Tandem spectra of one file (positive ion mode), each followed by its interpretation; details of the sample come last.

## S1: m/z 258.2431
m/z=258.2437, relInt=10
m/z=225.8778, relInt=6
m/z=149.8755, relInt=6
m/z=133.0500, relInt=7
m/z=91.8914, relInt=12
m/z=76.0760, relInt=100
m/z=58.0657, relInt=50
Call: C15H32NO2+; most likely C15H31NO2 as [M+H]+. No structure assigned. Estimated probability 0.87. Observed at 301 s.
Peaks:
- 258.2437 C15H32NO2+ (precursor)
- 76.0760 C3H10NO+
- 58.0657 C3H8N+

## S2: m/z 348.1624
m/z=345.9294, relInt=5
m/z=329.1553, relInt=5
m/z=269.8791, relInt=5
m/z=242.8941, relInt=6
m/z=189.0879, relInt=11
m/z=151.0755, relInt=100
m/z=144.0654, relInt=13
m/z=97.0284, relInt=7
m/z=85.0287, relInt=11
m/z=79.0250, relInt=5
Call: Low-mass fragments fit 151.0755 C9H11O2+, 144.0654 C6H10NO3+, 97.0284 C5H5O2+, 85.0287 C4H5O2+. Tentative formulas, best first: C19H26NO3S+ 0.10. Observed at 52 s.

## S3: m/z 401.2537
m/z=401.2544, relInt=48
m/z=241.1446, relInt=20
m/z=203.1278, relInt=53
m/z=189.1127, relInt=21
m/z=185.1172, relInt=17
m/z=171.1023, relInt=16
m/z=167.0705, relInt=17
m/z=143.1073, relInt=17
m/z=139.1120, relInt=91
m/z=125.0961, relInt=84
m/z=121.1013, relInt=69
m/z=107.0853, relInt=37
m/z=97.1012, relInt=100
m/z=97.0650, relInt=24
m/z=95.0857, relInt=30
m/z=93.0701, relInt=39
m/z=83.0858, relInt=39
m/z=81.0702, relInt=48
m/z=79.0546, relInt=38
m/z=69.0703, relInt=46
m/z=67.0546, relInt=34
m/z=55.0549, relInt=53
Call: C21H37O7+; most likely C21H36O7 as [M+H]+. No structure assigned. This scan alone may not settle the call. Estimated probability 0.72. Observed at 245 s.
Peaks:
- 401.2544 C21H37O7+ (precursor)
- 241.1446 C13H21O4+
- 203.1278 C10H19O4+
- 189.1127 C9H17O4+
- 185.1172 C10H17O3+
- 171.1023 C9H15O3+
- 167.0705 C9H11O3+
- 143.1073 C8H15O2+
- 139.1120 C9H15O+
- 121.1013 C9H13+
- 107.0853 C8H11+
- 97.1012 C7H13+
- 97.0650 C6H9O+
- 95.0857 C7H11+
- 93.0701 C7H9+
- 83.0858 C6H11+
- 81.0702 C6H9+
- 79.0546 C6H7+
- 69.0703 C5H9+
- 67.0546 C5H7+
- 55.0549 C4H7+

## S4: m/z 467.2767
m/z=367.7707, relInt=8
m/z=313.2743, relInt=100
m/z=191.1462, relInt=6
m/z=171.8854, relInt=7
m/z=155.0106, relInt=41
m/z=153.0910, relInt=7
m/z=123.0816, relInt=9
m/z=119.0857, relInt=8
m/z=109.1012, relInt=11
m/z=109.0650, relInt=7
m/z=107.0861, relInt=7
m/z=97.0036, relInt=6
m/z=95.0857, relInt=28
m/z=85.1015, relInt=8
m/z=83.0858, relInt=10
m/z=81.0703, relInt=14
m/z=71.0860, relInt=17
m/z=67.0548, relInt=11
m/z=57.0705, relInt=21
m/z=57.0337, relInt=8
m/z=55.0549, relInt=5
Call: Tentative composition C22H44O8P+. Estimated probability 0.68. Observed at 312 s.
Peaks:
- 313.2743 C19H37O3+
- 155.0106 C3H8O5P+
- 153.0910 C9H13O2+
- 119.0857 C9H11+
- 109.1012 C8H13+
- 109.0650 C7H9O+
- 107.0861 C8H11+
- 95.0857 C7H11+
- 85.1015 C6H13+
- 83.0858 C6H11+
- 81.0703 C6H9+
- 71.0860 C5H11+
- 67.0548 C5H7+
- 57.0705 C4H9+
- 57.0337 C3H5O+
- 55.0549 C4H7+

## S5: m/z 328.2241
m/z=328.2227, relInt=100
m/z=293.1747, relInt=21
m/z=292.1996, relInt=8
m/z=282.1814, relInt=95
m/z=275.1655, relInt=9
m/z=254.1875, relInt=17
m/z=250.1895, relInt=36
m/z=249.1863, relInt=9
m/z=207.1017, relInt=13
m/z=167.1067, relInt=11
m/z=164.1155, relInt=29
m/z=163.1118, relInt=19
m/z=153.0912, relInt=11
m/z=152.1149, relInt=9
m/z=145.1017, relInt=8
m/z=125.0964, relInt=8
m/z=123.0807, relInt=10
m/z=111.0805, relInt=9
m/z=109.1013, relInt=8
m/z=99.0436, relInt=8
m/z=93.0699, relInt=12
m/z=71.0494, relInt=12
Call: Tentative composition C16H30N3O4+. Estimated probability 0.60. Observed at 214 s.
Peaks:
- 328.2227 C16H30N3O4+ (precursor)
- 282.1814 C14H24N3O3+
- 254.1875 C13H24N3O2+
- 167.1067 C10H15O2+
- 163.1118 C11H15O+
- 153.0912 C9H13O2+
- 145.1017 C11H13+
- 111.0805 C7H11O+
- 109.1013 C8H13+
- 99.0436 C5H7O2+
- 93.0699 C7H9+
- 71.0494 C4H7O+

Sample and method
Species: Homo sapiens
Mass spectrometer: Q Exactive
This injection: material: skin swab
Title: Pharm vs Control Skin study
